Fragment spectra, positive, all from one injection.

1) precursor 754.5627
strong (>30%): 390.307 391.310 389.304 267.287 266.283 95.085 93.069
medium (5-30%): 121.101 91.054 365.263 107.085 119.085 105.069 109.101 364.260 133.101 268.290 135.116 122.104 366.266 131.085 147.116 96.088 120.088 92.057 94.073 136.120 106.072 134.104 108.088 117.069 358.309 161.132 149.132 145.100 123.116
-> Small ions: 161.132 C12H17+, 149.132 C11H17+, 147.116 C11H15+, 145.100 C11H13+, 135.116 C10H15+, 133.101 C10H13+, 131.085 C10H11+, 123.116 C9H15+, 121.101 C9H13+, 119.085 C9H11+, 117.069 C9H9+, 109.101 C8H13+, 107.085 C8H11+, 105.069 C8H9+, 95.085 C7H11+, 93.069 C7H9+, 91.054 C7H7+. Commonly read as 91.054 (benzyl or tropylium), though other structures fit. Retention time: 58.1 min.

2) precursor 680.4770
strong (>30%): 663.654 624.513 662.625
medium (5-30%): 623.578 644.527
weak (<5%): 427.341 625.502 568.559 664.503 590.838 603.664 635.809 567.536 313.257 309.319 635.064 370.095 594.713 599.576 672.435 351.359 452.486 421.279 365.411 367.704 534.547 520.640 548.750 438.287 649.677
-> Ion formula C42H67NO4P+; adduct and structure open. Another ion of the same compound would help confirm this. Some main peaks are unassigned, so the spectrum may be mixed. Retention time: 59.1 min.

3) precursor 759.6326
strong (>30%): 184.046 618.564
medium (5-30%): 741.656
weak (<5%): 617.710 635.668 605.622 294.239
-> Ion formula probably C43H88N2O6P+. Retention time: 58.3 min.

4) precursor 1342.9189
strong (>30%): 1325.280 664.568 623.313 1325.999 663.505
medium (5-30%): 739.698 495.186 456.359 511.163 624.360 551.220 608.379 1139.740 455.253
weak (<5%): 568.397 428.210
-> Ion formula C84H130NO8P2+; adduct and structure open. Another ion of the same compound would help confirm this. Some main peaks are unassigned, so the spectrum may be mixed. Retention time: 59.2 min.

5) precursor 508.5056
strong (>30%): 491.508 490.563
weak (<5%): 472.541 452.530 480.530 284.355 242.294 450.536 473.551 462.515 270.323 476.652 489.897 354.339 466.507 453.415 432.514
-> Ion formula probably C33H66NO2+. A better scan would help confirm this. Retention time: 58.5 min.

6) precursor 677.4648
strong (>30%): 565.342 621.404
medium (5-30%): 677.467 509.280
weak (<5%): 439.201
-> Ion formula probably C43H66O4P+. Retention time: 59.0 min.
Peaks:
- 509.280 C31H42O4P+
- 565.342 C35H50O4P+
- 621.404 C39H58O4P+ (loss of C4H8)
- 677.467 C43H66O4P+ (precursor)

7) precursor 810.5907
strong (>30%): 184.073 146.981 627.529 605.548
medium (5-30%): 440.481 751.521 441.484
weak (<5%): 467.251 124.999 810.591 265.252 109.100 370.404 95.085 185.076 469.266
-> Ion formula probably C44H86NNaO8P+. A better scan would help confirm this. Retention time: 58.8 min.
Peaks:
- 146.981 C2H5NaO4P+
- 440.481 C29H62NO+
- 751.521 C41H77NaO8P+ (loss of C3H9N)
- 810.591 C44H86NNaO8P+ (precursor)

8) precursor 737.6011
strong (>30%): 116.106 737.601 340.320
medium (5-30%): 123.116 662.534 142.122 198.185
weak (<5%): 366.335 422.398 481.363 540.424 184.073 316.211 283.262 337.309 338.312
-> Small ions: 142.122 C8H16NO+, 123.116 C9H15+, 116.106 C6H14NO+. Formula candidates: C43H81N2O7+ (97% of fragment height). Retention time: 58.3 min.

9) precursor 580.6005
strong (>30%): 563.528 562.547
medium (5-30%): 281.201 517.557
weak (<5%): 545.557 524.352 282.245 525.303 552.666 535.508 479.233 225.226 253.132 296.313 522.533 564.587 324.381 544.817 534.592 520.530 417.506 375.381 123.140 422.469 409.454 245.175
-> Ion formula probably C38H78NO2+. A better scan would help confirm this. Some main peaks are unassigned, so the spectrum may be mixed. Retention time: 58.1 min.

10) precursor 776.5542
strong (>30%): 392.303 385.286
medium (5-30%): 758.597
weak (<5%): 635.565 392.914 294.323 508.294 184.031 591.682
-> Ion formula C45H79NO7P+; adduct and structure open. Likely class: Glycerophospholipids. A better scan would help confirm this. Retention time: 58.4 min.

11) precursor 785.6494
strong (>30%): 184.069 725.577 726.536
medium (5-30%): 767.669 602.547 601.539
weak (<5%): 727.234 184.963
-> Ion formula probably C45H90N2O6P+. Retention time: 58.4 min.

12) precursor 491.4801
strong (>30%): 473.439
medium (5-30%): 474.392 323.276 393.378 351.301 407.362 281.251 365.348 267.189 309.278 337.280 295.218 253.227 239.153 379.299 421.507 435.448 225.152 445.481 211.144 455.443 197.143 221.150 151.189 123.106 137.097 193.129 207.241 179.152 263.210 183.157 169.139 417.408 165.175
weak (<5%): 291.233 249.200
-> Ion formula probably C33H63O2+. A better scan would help confirm this. Some main peaks are unassigned, so the spectrum may be mixed. Retention time: 58.2 min.

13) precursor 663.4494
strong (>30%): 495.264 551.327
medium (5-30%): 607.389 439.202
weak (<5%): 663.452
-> Likely Tris(2,4-di-tert-butylphenyl)phosphate, CC(C)(C)c1ccc(OP(=O)(Oc2ccc(C(C)(C)C)cc2C(C)(C)C)Oc2ccc(C(C)(C)C)cc2C(C)(C)C)c(C(C)(C)C)c1 or a close isomer (C42H63O4P, [M+H]+). Likely class: Organic phosphoric acids and derivatives. Retention time: 59.1 min.
Peaks:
- 439.202 C26H32O4P+
- 495.264 C30H40O4P+
- 551.327 C34H48O4P+
- 607.389 C38H56O4P+ (loss of C4H8)
- 663.452 C42H64O4P+ (precursor)
Ranked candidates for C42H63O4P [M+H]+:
- 40% Tris(2,4-di-tert-butylphenyl)phosphate, CC(C)(C)c1ccc(OP(=O)(Oc2ccc(C(C)(C)C)cc2C(C)(C)C)Oc2ccc(C(C)(C)C)cc2C(C)(C)C)c(C(C)(C)C)c1
- 4% tris(3,5-ditert-butylphenyl) phosphate, CC(C)(C)c1cc(OP(=O)(Oc2cc(C(C)(C)C)cc(C(C)(C)C)c2)Oc2cc(C(C)(C)C)cc(C(C)(C)C)c2)cc(C(C)(C)C)c1
- 56% not listed

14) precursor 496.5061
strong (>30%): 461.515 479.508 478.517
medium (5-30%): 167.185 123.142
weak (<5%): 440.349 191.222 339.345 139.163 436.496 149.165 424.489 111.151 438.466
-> Ion formula probably C32H66NO2+. A better scan would help confirm this. Retention time: 58.2 min.

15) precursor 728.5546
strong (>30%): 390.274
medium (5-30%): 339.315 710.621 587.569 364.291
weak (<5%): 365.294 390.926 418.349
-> Probably PE 36:1, C41H80NO8P, as [M+H-H2O]+. Retention time: 58.6 min.
Peaks:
- 390.274 C20H41NO4P+

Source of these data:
Sample origin: Homo sapiens
Mass spectrometer: LTQ Orbitrap Velos
Study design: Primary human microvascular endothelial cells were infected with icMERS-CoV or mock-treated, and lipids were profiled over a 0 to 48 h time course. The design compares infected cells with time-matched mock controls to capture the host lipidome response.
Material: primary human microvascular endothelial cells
Treatment: icMERS-CoV infection
Method: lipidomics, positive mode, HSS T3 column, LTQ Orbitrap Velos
Time: 48 h
Extract: MPLEx chloroform phase (lipids)
Title: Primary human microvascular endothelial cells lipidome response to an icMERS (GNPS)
